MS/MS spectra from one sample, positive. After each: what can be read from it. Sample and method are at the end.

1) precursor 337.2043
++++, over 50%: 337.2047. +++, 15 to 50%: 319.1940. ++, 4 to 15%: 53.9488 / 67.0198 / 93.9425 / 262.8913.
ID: Mass differences fit H2O to 319.1940. Ranked ion formulas (unconfirmed): C19H30ClN2O+, score 0.17. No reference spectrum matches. Elutes at 6.4 min.

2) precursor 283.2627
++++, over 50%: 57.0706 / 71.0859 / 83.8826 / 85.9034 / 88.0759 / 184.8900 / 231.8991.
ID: Best ion formula, uncertain: C18H35O2+. Much of the strong signal is not assigned to this ion. Elutes at 8.3 min.

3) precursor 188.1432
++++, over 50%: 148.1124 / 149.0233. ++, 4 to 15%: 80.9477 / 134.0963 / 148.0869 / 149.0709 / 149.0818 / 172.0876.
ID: Best ion formula, uncertain: C13H18N+. Much of the strong signal is not assigned to this ion. Elutes at 8.4 min.

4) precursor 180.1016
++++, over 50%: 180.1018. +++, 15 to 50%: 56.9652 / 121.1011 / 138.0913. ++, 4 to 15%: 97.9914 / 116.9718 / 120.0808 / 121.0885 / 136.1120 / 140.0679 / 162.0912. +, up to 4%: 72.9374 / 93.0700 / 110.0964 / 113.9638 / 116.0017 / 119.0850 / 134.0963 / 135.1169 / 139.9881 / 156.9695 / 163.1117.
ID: Best ion formula, uncertain: C10H14NO2+. Confidence 0.89. Elutes at 5.1 min.
Fragment ions: 93.0700 C7H9+ (loss of C3H5NO2) | 110.0964 C7H12N+ (loss of C3H2O2) | 119.0850 C9H11+ (loss of CH3NO2) | 120.0808 C8H10N+ (loss of C2H4O2) | 121.0885 C8H11N+• | 121.1011 C9H13+ (loss of CHNO2) | 134.0963 C9H12N+ (loss of CH2O2) | 136.1120 C9H14N+ (loss of CO2) | 138.0913 C8H12NO+ (loss of C2H2O) | 162.0912 C10H12NO+ (loss of H2O) | 180.1018 precursor

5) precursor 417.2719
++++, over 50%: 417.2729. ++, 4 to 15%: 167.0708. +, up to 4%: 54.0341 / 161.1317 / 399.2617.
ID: Best ion formula, uncertain: C22H38N2NaO4+. Confidence 0.64. Elutes at 4.5 min.
Fragment ions: 54.0341 C3H4N+ | 161.1317 C12H17+ | 167.0708 C9H11O3+ | 399.2617 C22H36N2NaO3+ (loss of H2O) | 417.2729 precursor
Chance of each structure for C22H38N2O4 [M+Na]+: COCCNC(=O)C(C)C1CCC2(C)CCC(NC(=O)C3CC3)C(C)C2C1O: 0.23 | not listed: 0.77

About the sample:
Sample origin: Rattus norvegicus
MS platform: Q Exactive
Preparation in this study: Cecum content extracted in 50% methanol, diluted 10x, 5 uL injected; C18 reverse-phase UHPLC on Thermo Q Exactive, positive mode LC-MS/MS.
Extract: 50% MeOH
Setting: site NY
Method: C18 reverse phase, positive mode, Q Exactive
Material: cecum
Project: CMI - SEED - Cecum Metabolomics
